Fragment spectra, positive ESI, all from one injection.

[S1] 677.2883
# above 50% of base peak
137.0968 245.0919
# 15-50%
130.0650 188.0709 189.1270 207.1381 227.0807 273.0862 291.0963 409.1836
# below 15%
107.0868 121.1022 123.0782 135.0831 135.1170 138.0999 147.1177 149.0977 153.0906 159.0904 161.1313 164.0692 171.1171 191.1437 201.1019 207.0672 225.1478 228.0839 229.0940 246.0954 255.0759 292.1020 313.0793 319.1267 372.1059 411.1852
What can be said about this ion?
Low-mass fragments fit 171.1171 C13H15+, 147.1177 C11H15+, 137.0968 C9H13O+, 135.1170 C10H15+, 130.0650 C9H8N+, 121.1022 C9H13+. Commonly read as 130.0650 (indole methylene), though other structures fit. No formula scored well. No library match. Retention time: 154 s.

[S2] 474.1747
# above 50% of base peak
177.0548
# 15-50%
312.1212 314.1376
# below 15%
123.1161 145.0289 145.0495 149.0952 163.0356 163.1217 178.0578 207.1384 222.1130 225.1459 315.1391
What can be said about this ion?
Ion formula probably C24H28NO9+. Retention time: 135 s.
Peak formulas, by exact mass: 145.0289: C9H5O2+ | 145.0495: C6H9O4+ | 177.0548: C10H9O3+ | 207.1384: C13H19O2+ | 312.1212: C15H20O7+• | 314.1376: C18H20NO4+

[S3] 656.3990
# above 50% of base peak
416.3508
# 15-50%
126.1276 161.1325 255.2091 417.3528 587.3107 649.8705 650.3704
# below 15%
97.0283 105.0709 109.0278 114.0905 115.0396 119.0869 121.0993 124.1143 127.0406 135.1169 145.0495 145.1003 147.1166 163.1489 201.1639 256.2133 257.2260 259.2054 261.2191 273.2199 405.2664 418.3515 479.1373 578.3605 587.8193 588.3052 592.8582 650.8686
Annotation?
Low-mass fragments fit 163.1489 C12H19+, 161.1325 C12H17+, 147.1166 C11H15+, 135.1169 C10H15+, 126.1276 C8H16N+, 115.0396 C5H7O3+, 105.0709 C8H9+. No formula scored well. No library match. Retention time: 333 s.

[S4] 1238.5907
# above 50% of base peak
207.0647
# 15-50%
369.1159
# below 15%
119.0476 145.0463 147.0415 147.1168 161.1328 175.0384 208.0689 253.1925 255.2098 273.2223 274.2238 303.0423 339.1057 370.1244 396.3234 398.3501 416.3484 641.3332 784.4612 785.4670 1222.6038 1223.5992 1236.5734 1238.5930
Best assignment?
Low-mass fragments fit 161.1328 C12H17+, 147.1168 C11H15+. No formula scored well. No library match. Retention time: 221 s.

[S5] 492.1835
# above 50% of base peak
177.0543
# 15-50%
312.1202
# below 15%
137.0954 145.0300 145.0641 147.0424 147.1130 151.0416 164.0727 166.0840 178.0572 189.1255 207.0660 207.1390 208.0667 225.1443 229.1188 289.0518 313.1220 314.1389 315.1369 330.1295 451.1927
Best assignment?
Mass differences fit C6H12O6 to 312.1202. Low-mass fragments fit 147.1130 C6H15N2O2+. No formula scored well. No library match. Retention time: 145 s.

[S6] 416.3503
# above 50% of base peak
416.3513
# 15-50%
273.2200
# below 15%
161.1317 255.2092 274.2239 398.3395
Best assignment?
Ion formula probably C27H46NO2+. Retention time: 355 s.

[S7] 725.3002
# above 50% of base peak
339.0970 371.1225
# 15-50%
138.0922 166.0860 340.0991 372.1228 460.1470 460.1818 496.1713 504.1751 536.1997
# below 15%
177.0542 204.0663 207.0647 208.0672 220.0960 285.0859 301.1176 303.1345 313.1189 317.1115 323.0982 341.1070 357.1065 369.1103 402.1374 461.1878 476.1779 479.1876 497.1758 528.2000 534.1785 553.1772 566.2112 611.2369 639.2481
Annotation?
Low-mass fragments fit 138.0922 C8H12NO+. Tentative formulas, best first: C29H50N4O15P+ (100% of fragment height). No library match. Retention time: 189 s.

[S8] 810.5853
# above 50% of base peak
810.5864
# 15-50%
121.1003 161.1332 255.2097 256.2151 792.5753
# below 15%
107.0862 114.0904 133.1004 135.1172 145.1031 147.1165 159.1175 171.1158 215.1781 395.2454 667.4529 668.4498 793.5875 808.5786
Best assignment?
Mass differences fit H2O to 792.5753. Low-mass fragments fit 161.1332 C12H17+, 159.1175 C12H15+, 147.1165 C11H15+, 135.1172 C10H15+, 107.0862 C8H11+. No formula scored well. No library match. Retention time: 314 s.

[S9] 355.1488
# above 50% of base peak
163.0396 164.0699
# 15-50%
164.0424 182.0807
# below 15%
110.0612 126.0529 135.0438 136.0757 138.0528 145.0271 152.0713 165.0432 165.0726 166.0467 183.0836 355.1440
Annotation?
No formula scored well. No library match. Retention time: 34 s.

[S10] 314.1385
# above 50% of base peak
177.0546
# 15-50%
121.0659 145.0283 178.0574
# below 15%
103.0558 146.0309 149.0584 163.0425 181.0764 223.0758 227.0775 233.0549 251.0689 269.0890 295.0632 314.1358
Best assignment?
No formula scored well. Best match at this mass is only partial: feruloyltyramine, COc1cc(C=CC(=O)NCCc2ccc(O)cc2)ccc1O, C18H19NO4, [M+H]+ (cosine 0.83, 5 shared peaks). Retention time: 163 s.

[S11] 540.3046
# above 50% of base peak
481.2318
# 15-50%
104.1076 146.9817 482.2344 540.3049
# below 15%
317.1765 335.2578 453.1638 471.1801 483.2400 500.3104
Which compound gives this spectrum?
C26H48NNaO7P+; most likely C26H48NO7P as [M+Na]+. No structure assigned. Likely class: Glycerophospholipids. Retention time: 317 s.
Peak formulas, by exact mass: 104.1076: C5H14NO+ | 146.9817: C2H5NaO4P+ | 481.2318: C23H39NaO7P+ | 540.3049: C26H48NNaO7P+ (precursor)

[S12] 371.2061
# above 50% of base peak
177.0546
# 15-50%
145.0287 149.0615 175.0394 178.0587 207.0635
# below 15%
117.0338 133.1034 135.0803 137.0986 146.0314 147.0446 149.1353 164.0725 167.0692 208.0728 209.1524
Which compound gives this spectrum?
Ion formula probably C19H31O7+. Another ion of the same compound would help confirm this. Retention time: 160 s.
Peak formulas, by exact mass: 117.0338: C8H5O+ | 135.0803: C9H11O+ | 145.0287: C9H5O2+ | 147.0446: C9H7O2+ | 175.0394: C10H7O3+ | 177.0546: C10H9O3+

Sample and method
Organism or sample type: Solanum lycopersicum
Acquired on: maXis
Study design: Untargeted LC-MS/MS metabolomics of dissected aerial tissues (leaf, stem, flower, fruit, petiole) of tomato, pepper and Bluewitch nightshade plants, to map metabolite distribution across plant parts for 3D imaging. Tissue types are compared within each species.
Material: wilted petiole
Method: maXis QTOF, C18, positive mode
Data set: 3D Nightshade MaXis
